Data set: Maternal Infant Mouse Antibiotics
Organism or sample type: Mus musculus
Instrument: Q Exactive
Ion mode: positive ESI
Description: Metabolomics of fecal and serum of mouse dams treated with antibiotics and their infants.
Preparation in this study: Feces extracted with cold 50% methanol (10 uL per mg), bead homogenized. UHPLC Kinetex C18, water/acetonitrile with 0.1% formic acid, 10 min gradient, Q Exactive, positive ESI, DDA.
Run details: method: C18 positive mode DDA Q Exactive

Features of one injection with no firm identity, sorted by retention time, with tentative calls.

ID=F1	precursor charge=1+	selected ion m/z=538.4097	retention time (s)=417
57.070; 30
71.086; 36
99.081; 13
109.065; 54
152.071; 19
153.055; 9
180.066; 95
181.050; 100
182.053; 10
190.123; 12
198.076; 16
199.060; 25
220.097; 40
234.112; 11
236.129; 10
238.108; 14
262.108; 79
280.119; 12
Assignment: Ion formula probably C31H56NO6+.
Peak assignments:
57.070 C4H9+
71.086 C5H11+
99.081 C6H11O+
109.065 C7H9O+
152.071 C8H10NO2+
153.055 C8H9O3+
180.066 C9H10NO3+
181.050 C9H9O4+
190.123 C12H16NO+
198.076 C9H12NO4+
199.060 C9H11O5+
220.097 C12H14NO3+
234.112 C13H16NO3+
236.129 C13H18NO3+
238.108 C12H16NO4+
262.108 C14H16NO4+
280.119 C14H18NO5+

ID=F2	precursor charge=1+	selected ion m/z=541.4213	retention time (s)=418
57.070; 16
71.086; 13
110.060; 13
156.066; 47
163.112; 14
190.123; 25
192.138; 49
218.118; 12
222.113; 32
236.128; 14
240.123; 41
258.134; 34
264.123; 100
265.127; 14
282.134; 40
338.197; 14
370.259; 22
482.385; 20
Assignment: Ranked ion formulas (unconfirmed): C30H57N2O6+ (92% of fragment height). Assuming C30H57N2O6+: peaks explained: 482.385 C28H52NO5+, 370.259 C20H36NO5+, 282.134 C14H20NO5+, 264.123 C14H18NO4+, 258.134 C12H20NO5+, 240.123 C12H18NO4+, 236.128 C13H18NO3+, 222.113 C12H16NO3+, 218.118 C13H16NO2+, 192.138 C12H18NO+, 190.123 C12H16NO+, 163.112 C11H15O+, 156.066 C7H10NO3+, 110.060 C6H8NO+, 71.086 C5H11+, 57.070 C4H9+.

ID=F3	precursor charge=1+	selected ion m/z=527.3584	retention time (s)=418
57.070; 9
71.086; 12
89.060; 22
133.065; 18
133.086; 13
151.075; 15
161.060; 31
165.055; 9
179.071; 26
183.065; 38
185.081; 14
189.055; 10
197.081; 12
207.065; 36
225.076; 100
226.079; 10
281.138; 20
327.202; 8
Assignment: Low-mass fragments fit 133.086 C6H13O3+, 89.060 C4H9O2+, 71.086 C5H11+, 57.070 C4H9+.

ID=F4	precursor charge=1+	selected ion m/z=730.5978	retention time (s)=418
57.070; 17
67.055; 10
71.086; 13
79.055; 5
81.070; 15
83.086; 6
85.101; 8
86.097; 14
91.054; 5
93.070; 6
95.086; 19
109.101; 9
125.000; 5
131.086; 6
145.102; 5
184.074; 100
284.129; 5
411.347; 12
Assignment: Low-mass fragments fit 131.086 C10H11+, 109.101 C8H13+, 95.086 C7H11+, 93.070 C7H9+, 91.054 C7H7+, 86.097 C5H12N+, 85.101 C6H13+, 83.086 C6H11+, 81.070 C6H9+, 71.086 C5H11+, 67.055 C5H7+, 57.070 C4H9+.

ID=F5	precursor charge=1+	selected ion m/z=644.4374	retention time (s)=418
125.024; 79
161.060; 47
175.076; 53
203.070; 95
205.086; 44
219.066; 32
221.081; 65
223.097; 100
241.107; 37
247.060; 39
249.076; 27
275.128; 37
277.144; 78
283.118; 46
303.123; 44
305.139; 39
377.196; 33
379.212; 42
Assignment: Low-mass fragments fit 125.024 C6H5O3+.

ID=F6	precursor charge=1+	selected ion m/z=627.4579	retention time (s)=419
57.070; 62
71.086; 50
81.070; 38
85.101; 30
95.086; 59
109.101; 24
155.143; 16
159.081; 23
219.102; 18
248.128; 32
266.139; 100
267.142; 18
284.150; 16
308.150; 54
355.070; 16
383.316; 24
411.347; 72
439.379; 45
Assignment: Ion C34H63N2O8+, likely [M+NH4]+ of C34H59NO8; structure open.
Peak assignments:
57.070 C4H9+
71.086 C5H11+
81.070 C6H9+
85.101 C6H13+
95.086 C7H11+
109.101 C8H13+
155.143 C10H19O+
159.081 C11H11O+
219.102 C13H15O3+
248.128 C14H18NO3+
266.139 C14H20NO4+
284.150 C14H22NO5+
308.150 C16H22NO5+
383.316 C23H43O4+
411.347 C25H47O4+
439.379 C27H51O4+

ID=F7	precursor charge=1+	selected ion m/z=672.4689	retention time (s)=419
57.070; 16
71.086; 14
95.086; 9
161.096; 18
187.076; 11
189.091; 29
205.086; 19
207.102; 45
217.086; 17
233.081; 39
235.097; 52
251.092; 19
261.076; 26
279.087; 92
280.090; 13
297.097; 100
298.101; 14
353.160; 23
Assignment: Low-mass fragments fit 95.086 C7H11+, 71.086 C5H11+, 57.070 C4H9+.

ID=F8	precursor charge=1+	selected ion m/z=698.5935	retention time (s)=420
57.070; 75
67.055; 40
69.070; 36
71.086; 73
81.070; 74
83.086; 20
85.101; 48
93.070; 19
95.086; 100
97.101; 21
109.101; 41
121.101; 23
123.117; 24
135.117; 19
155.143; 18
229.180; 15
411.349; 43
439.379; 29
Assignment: Ion formula probably C41H80NO7+.
Peak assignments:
57.070 C4H9+
67.055 C5H7+
69.070 C5H9+
71.086 C5H11+
81.070 C6H9+
83.086 C6H11+
85.101 C6H13+
93.070 C7H9+
95.086 C7H11+
97.101 C7H13+
109.101 C8H13+
121.101 C9H13+
123.117 C9H15+
135.117 C10H15+
155.143 C10H19O+
229.180 C13H25O3+
411.349 C25H47O4+
439.379 C27H51O4+
